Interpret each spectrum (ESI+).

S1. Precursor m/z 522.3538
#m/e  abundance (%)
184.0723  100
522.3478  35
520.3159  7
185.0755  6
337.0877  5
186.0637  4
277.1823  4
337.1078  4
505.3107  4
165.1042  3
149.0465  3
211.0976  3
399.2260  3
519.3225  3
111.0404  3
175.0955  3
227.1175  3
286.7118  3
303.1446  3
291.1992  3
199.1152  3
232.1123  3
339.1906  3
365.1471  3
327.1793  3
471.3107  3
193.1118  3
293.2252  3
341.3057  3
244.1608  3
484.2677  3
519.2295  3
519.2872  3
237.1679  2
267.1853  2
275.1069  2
Tentative composition C26H53NO7P+. Class: Glycerophospholipids. Elutes at 5.9 min.
Peaks: 184.0723: C5H15NO4P+

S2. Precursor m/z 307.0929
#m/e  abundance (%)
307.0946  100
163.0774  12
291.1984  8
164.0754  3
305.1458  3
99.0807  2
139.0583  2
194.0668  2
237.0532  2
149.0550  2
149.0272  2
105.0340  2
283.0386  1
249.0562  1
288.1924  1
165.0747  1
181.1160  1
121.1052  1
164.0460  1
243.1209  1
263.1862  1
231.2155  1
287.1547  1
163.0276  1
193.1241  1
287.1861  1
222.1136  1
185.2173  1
Tentative composition C17H16NaO4+. A better scan would help confirm this. Elutes at 5.9 min.

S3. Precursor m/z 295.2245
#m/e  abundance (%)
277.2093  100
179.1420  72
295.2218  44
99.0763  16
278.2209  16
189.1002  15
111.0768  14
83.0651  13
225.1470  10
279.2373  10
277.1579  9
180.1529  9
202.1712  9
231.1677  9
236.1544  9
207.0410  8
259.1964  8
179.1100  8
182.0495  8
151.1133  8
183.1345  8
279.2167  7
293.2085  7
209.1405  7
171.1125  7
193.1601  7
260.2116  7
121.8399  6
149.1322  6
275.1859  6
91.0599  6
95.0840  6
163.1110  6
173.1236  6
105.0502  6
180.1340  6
Tentative composition C18H31O3+. Some main peaks are unassigned, so the spectrum may be mixed. Elutes at 6.1 min.

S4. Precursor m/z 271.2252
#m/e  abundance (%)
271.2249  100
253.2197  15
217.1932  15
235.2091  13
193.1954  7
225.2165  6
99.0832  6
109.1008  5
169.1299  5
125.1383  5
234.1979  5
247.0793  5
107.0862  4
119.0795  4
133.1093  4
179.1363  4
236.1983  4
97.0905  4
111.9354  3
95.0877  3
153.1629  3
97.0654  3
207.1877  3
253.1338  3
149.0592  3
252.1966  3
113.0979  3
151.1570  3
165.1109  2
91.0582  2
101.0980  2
Tentative composition C16H31O3+. Elutes at 5.9 min.

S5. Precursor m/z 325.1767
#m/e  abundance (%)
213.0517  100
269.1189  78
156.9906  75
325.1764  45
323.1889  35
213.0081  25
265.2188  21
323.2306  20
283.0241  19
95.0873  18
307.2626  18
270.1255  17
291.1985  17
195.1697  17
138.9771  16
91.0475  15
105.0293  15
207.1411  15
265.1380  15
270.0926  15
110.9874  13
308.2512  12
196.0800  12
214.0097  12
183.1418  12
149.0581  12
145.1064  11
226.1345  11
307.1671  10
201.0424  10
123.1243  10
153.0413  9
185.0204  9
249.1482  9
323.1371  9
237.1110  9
Tentative composition C14H30O6P+. A better scan would help confirm this. Some main peaks are unassigned, so the spectrum may be mixed. Elutes at 5.9 min.

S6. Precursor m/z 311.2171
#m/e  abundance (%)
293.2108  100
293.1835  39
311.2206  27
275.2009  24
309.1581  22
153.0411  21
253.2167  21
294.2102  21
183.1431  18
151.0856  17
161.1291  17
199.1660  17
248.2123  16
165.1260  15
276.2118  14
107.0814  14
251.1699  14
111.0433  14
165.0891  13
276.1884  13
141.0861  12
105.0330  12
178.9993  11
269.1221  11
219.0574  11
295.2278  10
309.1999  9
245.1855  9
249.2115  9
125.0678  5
The ion is C18H31O4+. A better scan would help confirm this. Some main peaks are unassigned, so the spectrum may be mixed. Elutes at 5.9 min.

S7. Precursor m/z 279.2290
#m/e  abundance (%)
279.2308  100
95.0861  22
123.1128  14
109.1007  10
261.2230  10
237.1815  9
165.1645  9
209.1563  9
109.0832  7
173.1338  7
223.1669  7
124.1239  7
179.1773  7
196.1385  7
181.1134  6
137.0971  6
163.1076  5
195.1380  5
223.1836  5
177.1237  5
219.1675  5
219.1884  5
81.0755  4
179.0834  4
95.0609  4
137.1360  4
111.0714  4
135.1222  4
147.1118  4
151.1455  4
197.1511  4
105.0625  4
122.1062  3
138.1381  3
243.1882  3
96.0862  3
Tentative composition C18H31O2+. Elutes at 5.9 min.

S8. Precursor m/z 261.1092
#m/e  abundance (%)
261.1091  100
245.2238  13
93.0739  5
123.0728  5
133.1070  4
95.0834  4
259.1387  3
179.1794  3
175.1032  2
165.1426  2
The ion is C13H18NaO4+. This ion alone may not settle the call. Elutes at 6.1 min.

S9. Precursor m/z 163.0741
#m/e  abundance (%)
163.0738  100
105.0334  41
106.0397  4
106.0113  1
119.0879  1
Likely formula C10H10O2 ([M+H]+, ion C10H11O2+). Elutes at 6.0 min.
Ranked candidates for C10H10O2 [M+H]+: 0.25 Allyl benzoate, C=CCOC(=O)c1ccccc1; 0.08 Benzoylacetone, CC(=O)CC(=O)c1ccccc1; 0.04 cyclopropyl benzoate, O=C(OC1CC1)c1ccccc1; 0.63 none of these
Peaks: 105.0334: C7H5O+ (loss of C3H6O); 163.0738: precursor

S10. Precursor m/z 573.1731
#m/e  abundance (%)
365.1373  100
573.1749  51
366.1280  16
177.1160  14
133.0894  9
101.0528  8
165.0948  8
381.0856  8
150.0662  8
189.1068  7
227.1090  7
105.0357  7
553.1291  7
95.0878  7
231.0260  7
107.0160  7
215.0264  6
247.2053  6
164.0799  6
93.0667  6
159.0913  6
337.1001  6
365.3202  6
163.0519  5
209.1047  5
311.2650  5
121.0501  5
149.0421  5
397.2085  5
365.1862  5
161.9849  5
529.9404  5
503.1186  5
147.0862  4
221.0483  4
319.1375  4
Likely formula C30H30O10 ([M+Na]+, ion C30H30NaO10+). A better scan would help confirm this. Elutes at 6.1 min.
Ranked candidates for C30H30O10 [M+Na]+: 0.13 O=C(OCCOCCOC(=O)c1ccccc1C(=O)OCCOCCOC(=O)c1ccccc1)c1ccccc1 (in silico); 0.87 none of these
Peaks: 121.0501: C4H9O4+; 227.1090: C15H15O2+; 231.0260: C10H8NaO5+; 381.0856: C17H17O10+ (loss of C13H13Na); 573.1749: precursor

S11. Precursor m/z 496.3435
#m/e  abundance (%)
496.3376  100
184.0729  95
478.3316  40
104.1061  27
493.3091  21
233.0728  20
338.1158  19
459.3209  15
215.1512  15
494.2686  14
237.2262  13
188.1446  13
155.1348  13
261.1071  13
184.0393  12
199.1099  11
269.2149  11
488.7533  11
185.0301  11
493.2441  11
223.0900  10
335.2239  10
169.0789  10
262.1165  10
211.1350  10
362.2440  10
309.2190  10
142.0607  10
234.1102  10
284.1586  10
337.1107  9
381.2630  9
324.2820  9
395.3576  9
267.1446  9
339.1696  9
Tentative composition C24H51NO7P+. A better scan would help confirm this. Elutes at 5.8 min.
Peaks: 104.1061: C5H14NO+; 184.0729: C5H15NO4P+; 188.1446: C13H18N+; 261.1071: C8H22O7P+; 309.2190: C15H34O4P+ (loss of C9H17NO3); 362.2440: C18H37NO4P+ (loss of C6H14O3); 478.3316: C24H49NO6P+ (loss of H2O); 496.3376: precursor

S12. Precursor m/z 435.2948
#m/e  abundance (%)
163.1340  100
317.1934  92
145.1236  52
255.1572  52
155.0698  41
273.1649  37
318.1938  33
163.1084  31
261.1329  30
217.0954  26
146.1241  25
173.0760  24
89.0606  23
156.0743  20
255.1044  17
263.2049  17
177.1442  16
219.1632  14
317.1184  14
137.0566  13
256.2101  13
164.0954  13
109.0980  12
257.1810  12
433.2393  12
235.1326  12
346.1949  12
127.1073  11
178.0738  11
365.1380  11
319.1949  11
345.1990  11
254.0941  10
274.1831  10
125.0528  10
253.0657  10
Likely formula C22H42O8 ([M+H]+, ion C22H43O8+). Some main peaks are unassigned, so the spectrum may be mixed. Elutes at 6.0 min.

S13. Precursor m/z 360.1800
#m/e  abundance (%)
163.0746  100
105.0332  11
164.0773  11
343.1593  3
Tentatively Di(propylene glycol) dibenzoate, CC(COCC(C)OC(=O)c1ccccc1)OC(=O)c1ccccc1 (C20H22O5, [M+NH4]+). Class: Benzene and substituted derivatives. Elutes at 6.1 min.
Ranked candidates for C20H22O5 [M+NH4]+: 0.63 Di(propylene glycol) dibenzoate, CC(COCC(C)OC(=O)c1ccccc1)OC(=O)c1ccccc1; 0.14 2-(2-benzoyloxypropoxy)propyl benzoate, CC(COC(=O)c1ccccc1)OCC(C)OC(=O)c1ccccc1; 0.06 2-(1-benzoyloxypropan-2-yloxy)propyl benzoate, CC(COC(=O)c1ccccc1)OC(C)COC(=O)c1ccccc1; 0.04 3-(3-benzoyloxypropoxy)propyl benzoate, O=C(OCCCOCCCOC(=O)c1ccccc1)c1ccccc1; 0.13 none of these
Peaks: 105.0332: C7H5O+; 163.0746: C10H11O2+ (loss of C10H15NO3)

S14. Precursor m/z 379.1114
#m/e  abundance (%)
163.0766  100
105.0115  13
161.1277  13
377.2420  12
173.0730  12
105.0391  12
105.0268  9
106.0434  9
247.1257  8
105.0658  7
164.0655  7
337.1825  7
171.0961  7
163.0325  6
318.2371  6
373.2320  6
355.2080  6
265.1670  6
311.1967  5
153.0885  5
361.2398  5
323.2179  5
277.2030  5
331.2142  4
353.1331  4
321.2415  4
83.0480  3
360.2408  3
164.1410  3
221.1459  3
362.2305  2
Tentative composition C20H20NaO6+. A better scan would help confirm this. Elutes at 6.0 min.
Peaks: 163.0766: C10H11O2+

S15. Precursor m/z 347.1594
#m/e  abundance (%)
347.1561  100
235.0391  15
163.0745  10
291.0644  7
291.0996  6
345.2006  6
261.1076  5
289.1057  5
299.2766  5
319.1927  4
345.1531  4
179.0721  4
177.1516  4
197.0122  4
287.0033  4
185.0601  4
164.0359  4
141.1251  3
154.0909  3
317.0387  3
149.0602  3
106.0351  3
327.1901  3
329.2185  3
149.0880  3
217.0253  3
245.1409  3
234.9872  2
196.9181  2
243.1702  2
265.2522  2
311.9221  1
Tentative composition C14H29NaO6P+. This ion alone may not settle the call. Elutes at 5.9 min.

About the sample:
Organism or sample type: Homo sapiens
MS platform: maXis
Extract: 80% methanol
Treatment: decomposition of donor body outdoors
Clinical group: deceased
Method: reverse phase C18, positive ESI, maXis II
Material: skin swab
Study: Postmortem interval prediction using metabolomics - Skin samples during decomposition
